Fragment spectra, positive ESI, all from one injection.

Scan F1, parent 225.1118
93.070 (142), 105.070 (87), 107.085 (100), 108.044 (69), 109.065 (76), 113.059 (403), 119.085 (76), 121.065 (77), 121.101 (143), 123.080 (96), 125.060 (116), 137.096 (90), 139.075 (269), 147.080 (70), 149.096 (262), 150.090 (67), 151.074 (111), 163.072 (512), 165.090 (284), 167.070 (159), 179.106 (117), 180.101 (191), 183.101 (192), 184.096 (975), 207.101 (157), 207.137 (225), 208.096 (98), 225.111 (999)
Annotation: Neutral losses: H2O to 207.101, C2H2O to 183.101, C2H4O2 to 165.090, C5H8O4 to 93.070. Assigned ions: 165.090 C10H13O2+, 113.059 C6H9O2+. Ion formula C12H17O4+; adduct and structure open. Elutes at 3.9 min.

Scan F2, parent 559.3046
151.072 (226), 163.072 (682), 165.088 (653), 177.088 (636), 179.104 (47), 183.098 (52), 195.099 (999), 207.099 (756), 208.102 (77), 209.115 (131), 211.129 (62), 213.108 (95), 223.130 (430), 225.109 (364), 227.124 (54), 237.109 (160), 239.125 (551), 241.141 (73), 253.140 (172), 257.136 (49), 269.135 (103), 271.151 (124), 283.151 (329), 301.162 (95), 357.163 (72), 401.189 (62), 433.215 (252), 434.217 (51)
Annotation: No formula scored well. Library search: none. Elutes at 3.9 min.

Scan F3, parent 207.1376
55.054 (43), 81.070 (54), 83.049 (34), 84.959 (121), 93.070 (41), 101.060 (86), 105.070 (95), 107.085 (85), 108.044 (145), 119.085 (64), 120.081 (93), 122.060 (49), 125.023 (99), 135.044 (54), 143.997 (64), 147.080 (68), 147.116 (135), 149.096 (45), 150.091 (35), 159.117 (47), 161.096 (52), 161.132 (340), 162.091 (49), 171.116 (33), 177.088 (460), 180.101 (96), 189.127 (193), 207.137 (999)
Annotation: Neutral losses: H2O to 189.127, CH2O2 to 161.132, C2H6O to 161.096, C2H4O2 to 147.116. Small ions: 161.132 C12H17+, 147.116 C11H15+, 107.085 C8H11+, 105.070 C8H9+, 101.060 C5H9O2+. No formula scored well. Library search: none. Elutes at 3.9 min.

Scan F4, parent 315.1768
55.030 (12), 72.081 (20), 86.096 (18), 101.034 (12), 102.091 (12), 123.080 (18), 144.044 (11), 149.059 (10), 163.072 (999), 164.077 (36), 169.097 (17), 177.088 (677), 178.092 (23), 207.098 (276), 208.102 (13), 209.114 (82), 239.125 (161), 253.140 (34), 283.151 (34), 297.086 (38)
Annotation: Best ion formula, uncertain: C12H23N6O4+. This ion alone may not settle the call. Elutes at 3.9 min.

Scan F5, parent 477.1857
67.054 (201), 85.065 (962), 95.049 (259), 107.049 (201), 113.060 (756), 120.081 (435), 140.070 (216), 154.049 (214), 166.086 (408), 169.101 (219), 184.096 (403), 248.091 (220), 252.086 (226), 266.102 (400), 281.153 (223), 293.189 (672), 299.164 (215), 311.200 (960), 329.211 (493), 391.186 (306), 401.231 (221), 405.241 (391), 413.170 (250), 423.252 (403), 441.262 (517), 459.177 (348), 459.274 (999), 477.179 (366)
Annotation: Neutral losses: CH2O2 + H2O to 413.170, C3H2O3 to 391.186. Small ions: 169.101 C13H13+, 120.081 C8H10N+, 113.060 C6H9O2+, 95.049 C6H7O+, 85.065 C5H9O+. No formula scored well. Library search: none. Elutes at 4.0 min.

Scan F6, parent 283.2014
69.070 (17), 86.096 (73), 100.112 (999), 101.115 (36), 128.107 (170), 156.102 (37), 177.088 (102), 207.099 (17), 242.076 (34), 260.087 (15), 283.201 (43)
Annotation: Best ion formula, uncertain: C15H27N2O3+. This ion alone may not settle the call. Elutes at 4.0 min.

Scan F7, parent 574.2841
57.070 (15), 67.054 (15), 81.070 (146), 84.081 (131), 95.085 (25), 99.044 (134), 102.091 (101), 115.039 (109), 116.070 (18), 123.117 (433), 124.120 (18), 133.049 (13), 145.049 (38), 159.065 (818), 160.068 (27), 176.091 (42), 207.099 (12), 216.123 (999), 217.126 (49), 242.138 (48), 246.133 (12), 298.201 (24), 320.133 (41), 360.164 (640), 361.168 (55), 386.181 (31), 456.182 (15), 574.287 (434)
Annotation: Main product ions: 216.123 C10H18NO4+, 159.065 C7H11O4+. Best ion formula, uncertain: C27H44NO12+. Elutes at 4.0 min.

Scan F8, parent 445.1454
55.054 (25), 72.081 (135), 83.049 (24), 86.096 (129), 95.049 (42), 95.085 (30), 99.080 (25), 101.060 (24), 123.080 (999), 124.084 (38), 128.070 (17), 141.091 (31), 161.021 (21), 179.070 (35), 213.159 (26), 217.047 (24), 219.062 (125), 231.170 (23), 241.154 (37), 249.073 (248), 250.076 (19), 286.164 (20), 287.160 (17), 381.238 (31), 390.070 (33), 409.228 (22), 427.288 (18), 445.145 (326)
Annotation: Small ions: 123.080 C8H11O+, 86.096 C5H12N+, 72.081 C4H10N+. No formula scored well. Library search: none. Elutes at 4.0 min.

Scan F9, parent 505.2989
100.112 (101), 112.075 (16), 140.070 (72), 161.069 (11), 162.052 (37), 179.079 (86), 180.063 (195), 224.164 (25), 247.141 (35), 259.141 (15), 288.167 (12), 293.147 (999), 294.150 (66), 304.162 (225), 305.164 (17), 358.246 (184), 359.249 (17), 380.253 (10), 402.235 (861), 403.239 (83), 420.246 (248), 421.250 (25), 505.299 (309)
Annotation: Fragments: 420.246 C20H35N3NaO5+, 402.235 C20H33N3NaO4+, 304.162 C14H23N3NaO3+, 293.147 C13H22N2NaO4+. Ion C24H42N4NaO6+, likely [M+Na]+ of C24H42N4O6; structure open. Elutes at 4.0 min.
Candidates for C24H42N4O6 [M+Na]+, with the chance of each: CCC(C)C(NC(=O)C1CCCN1C(C)=O)C(=O)N(C)C(C(=O)N(C)C(C)C(=O)O)C(C)CC (in silico): 0.13 | something else: 0.87

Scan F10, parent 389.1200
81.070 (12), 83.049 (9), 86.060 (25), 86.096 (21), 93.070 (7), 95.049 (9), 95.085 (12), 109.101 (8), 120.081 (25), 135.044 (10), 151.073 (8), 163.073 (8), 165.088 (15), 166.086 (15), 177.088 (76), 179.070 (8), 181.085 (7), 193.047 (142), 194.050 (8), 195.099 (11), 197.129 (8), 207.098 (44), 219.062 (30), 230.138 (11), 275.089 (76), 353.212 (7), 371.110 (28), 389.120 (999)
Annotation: Neutral losses: H2O to 371.110. Small ions: 120.081 C8H10N+, 95.085 C7H11+, 86.096 C5H12N+, 86.060 C4H8NO+, 81.070 C6H9+. No formula scored well. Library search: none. Elutes at 4.0 min.

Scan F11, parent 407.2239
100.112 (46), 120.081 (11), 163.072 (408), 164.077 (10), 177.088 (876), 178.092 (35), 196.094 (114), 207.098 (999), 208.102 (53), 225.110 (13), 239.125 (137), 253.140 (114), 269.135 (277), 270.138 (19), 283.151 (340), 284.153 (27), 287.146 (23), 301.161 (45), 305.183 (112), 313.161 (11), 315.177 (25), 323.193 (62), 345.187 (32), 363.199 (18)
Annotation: Ion C15H31N6O7+, likely [M+H]+ of C15H30N6O7; structure open. Elutes at 4.0 min.
Candidates for C15H30N6O7 [M+H]+, with the chance of each: COCOCN(COC)c1nc(N(CO)COC)nc(N(COC)COC)n1: 0.49 | something else: 0.51

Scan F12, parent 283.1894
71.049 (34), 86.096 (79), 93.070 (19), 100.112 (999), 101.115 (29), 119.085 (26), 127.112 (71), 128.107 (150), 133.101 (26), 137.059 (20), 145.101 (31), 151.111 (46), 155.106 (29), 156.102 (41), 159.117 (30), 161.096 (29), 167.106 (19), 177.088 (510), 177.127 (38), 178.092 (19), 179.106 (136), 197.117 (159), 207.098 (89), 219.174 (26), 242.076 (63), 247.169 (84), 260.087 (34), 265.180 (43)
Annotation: Ion formula C16H27O4+; adduct and structure open. This scan alone may not settle the call. Much of the strong signal is not assigned to this ion. Elutes at 4.0 min.

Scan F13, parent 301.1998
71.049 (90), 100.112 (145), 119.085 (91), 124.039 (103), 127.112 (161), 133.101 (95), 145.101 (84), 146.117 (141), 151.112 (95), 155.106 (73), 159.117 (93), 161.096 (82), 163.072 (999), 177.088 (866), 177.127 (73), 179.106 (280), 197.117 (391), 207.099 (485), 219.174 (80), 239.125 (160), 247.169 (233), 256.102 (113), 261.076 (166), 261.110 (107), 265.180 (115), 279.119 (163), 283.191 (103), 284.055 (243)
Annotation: Neutral losses: 2 H2O to 265.180, 3 H2O to 247.169. Ion formula C16H29O5+; adduct and structure open. This ion alone may not settle the call. Much of the strong signal is not assigned to this ion. Elutes at 4.0 min.

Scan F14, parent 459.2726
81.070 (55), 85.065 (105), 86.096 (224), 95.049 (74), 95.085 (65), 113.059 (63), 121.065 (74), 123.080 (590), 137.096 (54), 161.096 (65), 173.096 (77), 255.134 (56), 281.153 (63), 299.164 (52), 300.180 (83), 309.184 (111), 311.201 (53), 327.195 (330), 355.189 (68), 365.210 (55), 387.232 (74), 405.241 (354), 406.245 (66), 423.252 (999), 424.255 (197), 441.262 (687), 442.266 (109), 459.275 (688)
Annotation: Neutral losses: H2O to 441.262, 2 H2O to 423.252, 3 H2O to 405.241. Small ions: 123.080 C8H11O+, 121.065 C8H9O+, 95.049 C6H7O+, 86.096 C5H12N+, 85.065 C5H9O+. No formula scored well. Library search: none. Elutes at 4.0 min.

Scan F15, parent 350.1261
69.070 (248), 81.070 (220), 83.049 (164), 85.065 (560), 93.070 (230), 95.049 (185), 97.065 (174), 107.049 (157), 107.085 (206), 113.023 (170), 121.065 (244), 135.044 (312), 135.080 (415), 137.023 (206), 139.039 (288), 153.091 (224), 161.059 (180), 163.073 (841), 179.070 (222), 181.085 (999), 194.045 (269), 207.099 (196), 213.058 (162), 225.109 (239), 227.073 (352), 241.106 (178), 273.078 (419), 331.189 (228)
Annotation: Main product ions: 273.078 C12H17O5S+, 227.073 C11H15O3S+, 181.085 C10H13O3+, 135.080 C9H11O+, 135.044 C8H7O2+, 85.065 C5H9O+. Ion C14H24NO7S+, likely [M+NH4]+ of C14H20O7S; structure open. Elutes at 4.0 min.

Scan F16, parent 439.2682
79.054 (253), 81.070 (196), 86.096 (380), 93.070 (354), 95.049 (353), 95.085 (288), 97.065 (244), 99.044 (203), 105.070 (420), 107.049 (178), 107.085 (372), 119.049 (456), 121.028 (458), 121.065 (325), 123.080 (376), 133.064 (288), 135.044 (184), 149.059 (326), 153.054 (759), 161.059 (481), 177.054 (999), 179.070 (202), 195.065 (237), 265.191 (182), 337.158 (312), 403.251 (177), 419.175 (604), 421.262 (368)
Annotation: Small ions: 153.054 C8H9O3+, 123.080 C8H11O+, 107.085 C8H11+, 105.070 C8H9+, 86.096 C5H12N+. No formula scored well. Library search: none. Elutes at 4.0 min.

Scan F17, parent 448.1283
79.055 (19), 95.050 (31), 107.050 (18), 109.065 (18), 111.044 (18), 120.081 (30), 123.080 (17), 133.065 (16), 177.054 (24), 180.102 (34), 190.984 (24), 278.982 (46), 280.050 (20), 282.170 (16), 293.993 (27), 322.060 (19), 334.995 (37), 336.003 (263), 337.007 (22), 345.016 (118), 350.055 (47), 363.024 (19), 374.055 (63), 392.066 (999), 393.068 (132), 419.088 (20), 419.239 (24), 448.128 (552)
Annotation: Likely metal adduct ion. Elutes at 4.0 min.

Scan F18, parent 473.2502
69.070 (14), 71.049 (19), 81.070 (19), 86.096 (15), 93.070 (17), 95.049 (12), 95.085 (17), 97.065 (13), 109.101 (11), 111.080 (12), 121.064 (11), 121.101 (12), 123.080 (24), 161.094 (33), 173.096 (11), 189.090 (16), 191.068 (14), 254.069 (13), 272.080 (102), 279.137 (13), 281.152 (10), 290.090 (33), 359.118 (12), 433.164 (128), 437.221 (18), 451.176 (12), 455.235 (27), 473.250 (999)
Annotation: Small ions: 123.080 C8H11O+, 95.085 C7H11+, 93.070 C7H9+, 81.070 C6H9+, 71.049 C4H7O+. No formula scored well. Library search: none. Elutes at 4.1 min.

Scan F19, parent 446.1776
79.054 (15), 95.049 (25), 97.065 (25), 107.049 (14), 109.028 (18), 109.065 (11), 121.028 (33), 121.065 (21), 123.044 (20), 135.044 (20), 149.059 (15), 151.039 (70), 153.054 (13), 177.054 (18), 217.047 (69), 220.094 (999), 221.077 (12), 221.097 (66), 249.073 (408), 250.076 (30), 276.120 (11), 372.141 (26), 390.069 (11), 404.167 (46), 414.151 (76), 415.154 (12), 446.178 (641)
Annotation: Tentative formulas, best first: C21H29NNaO8+ (91% of fragment height). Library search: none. Elutes at 4.1 min.

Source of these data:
Organism: Alternaria
Instrument: Q Exactive
Study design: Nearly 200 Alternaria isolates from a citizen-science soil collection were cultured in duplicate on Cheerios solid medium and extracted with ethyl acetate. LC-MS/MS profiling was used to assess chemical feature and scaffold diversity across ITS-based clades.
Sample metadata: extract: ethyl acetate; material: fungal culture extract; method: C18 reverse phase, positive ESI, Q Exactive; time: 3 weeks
Project: Chemical and Genetic Fungal Diversity
Repository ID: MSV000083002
